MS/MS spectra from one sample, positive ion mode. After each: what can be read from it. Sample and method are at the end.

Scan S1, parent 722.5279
705.502 : 100 <C45H70O4P+ (NH3 lost)>; 579.361 : 40 <C36H52O4P+ (C9H21N lost)>; 453.220 : 36 <C27H34O4P+>
327.079 : 61 <C18H16O4P+>; 251.047 : 2; 144.066 : 1
85.101 : 13 <C6H13+>
ID: Best ion formula, uncertain: C45H73NO4P+. Confidence 0.51. Retention 13.0 min.
Candidates for C45H69O4P [M+NH4]+, with the chance of each: 20% tris(4-nonylphenyl) phosphate, CCCCCCCCCc1ccc(OP(=O)(Oc2ccc(CCCCCCCCC)cc2)Oc2ccc(CCCCCCCCC)cc2)cc1; 5% tris(2-nonylphenyl) phosphate, CCCCCCCCCc1ccccc1OP(=O)(Oc1ccccc1CCCCCCCCC)Oc1ccccc1CCCCCCCCC; 3% (3-nonylphenyl) bis(4-nonylphenyl) phosphate, CCCCCCCCCc1ccc(OP(=O)(Oc2ccc(CCCCCCCCC)cc2)Oc2cccc(CCCCCCCCC)c2)cc1; 3% CC(C)CCCCCCc1ccc(OP(=O)(Oc2ccc(CCCCCCC(C)C)cc2)Oc2ccc(CCCCCCC(C)C)cc2)cc1 (in silico); 69% other

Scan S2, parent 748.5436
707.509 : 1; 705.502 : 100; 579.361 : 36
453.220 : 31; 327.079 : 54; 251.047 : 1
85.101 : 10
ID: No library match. Candidate ion formulas, none certain: C47H75NO4P+ (97% of fragment height). Small ions: 85.101 C6H13+. Retention 13.0 min.

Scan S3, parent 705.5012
705.500 : 85 <precursor>; 579.361 : 52 <C36H52O4P+ (C9H18 lost)>; 453.220 : 46 <C27H34O4P+>
327.079 : 100 <C18H16O4P+>; 251.048 : 3; 184.073 : 1
91.054 : 1; 85.101 : 22 <C6H13+>
ID: Best ion formula, uncertain: C45H70O4P+. Likely class: Organic phosphoric acids and derivatives. Confidence 0.67. Retention 13.0 min.
Candidates for C45H69O4P [M+H]+, with the chance of each: 9% tris(2-nonylphenyl) phosphate, CCCCCCCCCc1ccccc1OP(=O)(Oc1ccccc1CCCCCCCCC)Oc1ccccc1CCCCCCCCC; 7% tris[2-(7-methyloctyl)phenyl] phosphate, CC(C)CCCCCCc1ccccc1OP(=O)(Oc1ccccc1CCCCCCC(C)C)Oc1ccccc1CCCCCCC(C)C; 7% tris(4-nonylphenyl) phosphate, CCCCCCCCCc1ccc(OP(=O)(Oc2ccc(CCCCCCCCC)cc2)Oc2ccc(CCCCCCCCC)cc2)cc1; 4% CCCCCCC(C)(C)c1ccc(OP(=O)(Oc2ccc(C(C)(C)CCCCCC)cc2)Oc2ccc(C(C)(C)CCCCCC)cc2)cc1 (in silico); 73% other

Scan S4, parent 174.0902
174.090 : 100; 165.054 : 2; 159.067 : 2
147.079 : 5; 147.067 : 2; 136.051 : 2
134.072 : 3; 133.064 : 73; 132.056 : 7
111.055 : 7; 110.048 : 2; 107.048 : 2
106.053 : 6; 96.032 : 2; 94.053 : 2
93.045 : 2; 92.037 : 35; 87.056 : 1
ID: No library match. Formula: undetermined. Small ions: 132.056 C7H6N3+. Retention 13.0 min.

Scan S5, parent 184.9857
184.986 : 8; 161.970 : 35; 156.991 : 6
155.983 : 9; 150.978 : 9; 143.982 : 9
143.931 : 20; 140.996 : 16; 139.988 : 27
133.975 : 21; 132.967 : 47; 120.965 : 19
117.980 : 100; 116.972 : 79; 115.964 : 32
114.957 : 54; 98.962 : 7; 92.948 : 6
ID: Likely inorganic or metal-containing ion. Confidence 0.80. Retention 13.0 min.

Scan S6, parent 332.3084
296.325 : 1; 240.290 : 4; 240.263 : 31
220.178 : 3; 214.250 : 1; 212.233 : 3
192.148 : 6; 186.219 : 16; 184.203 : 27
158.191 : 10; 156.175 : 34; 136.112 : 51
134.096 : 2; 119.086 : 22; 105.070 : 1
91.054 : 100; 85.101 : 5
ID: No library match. Candidate ion formulas, none certain: C20H43ClN+ (57% of fragment height). Small ions: 158.191 C10H24N+, 156.175 C10H22N+, 119.086 C9H11+, 91.054 C7H7+, 85.101 C6H13+. Retention 13.0 min.

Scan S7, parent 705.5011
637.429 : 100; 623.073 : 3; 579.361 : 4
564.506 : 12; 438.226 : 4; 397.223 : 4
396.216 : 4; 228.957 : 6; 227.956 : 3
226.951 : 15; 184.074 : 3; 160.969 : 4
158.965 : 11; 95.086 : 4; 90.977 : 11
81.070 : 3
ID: Best ion formula, uncertain: C45H70O4P+. This scan alone may not settle the call. Much of the strong signal is not assigned to this ion. Retention 13.1 min.

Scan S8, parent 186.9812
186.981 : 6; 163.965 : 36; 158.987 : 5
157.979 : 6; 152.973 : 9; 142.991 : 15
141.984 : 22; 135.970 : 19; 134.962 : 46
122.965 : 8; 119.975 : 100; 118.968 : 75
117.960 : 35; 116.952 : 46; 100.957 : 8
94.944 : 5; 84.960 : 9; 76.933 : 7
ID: Likely inorganic or metal-containing ion. Confidence 0.80. Retention 13.1 min.

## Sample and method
Source given for the study: environmental samples
Acquired on: Q Exactive
Sample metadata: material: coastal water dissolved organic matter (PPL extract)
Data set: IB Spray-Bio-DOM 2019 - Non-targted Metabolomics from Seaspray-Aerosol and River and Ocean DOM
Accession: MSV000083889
